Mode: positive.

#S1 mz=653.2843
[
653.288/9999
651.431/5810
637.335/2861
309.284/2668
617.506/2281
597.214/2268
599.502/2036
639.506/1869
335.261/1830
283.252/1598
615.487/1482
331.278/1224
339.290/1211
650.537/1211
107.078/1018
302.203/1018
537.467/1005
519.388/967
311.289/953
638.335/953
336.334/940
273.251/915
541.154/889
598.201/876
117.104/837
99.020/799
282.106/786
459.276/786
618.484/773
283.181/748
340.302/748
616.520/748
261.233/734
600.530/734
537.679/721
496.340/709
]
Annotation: Precursor loses C4H8 to 597.214. Formula: undetermined. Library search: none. It comes off at 31.0 min.

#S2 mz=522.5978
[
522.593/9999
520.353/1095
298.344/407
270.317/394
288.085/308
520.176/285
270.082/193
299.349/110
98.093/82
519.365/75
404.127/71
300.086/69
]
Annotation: Best ion formula, uncertain: C36H76N+. It comes off at 31.1 min.

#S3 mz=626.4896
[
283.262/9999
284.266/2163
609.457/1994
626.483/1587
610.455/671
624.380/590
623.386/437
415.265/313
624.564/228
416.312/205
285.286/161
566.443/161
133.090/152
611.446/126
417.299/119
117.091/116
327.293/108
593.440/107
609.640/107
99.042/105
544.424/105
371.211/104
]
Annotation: [M+NH4]+ of C32H64O10; probably CCCCCCCCCCCCCCCC(=O)OCCOCCOCCOCCOCCOCCOCCOCCO or a near isomer. It comes off at 31.2 min.
Ranked candidates for C32H64O10 [M+NH4]+: CCCCCCCCCCCCCCCC(=O)OCCOCCOCCOCCOCCOCCOCCOCCO, p=72%; something else, p=28%
Assigned peaks: 283.262 = C18H35O2+; 609.457 = C32H65O10+ loss of NH3; 610.455 = C31H64NO10+ loss of CH4; 626.483 = C32H68NO10+ (precursor)

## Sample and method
Organism or sample type: Streptomyces
Instrument: micrOTOF-Q II
Preparation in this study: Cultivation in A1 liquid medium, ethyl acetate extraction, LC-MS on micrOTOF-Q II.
Strain: BRB-033
Medium: A1 liquid medium
Extract: ethyl acetate
Method: micrOTOF-Q II
Material: bacterial culture extract
Data set: Marine Bacteria from Sao / Brazil
Repository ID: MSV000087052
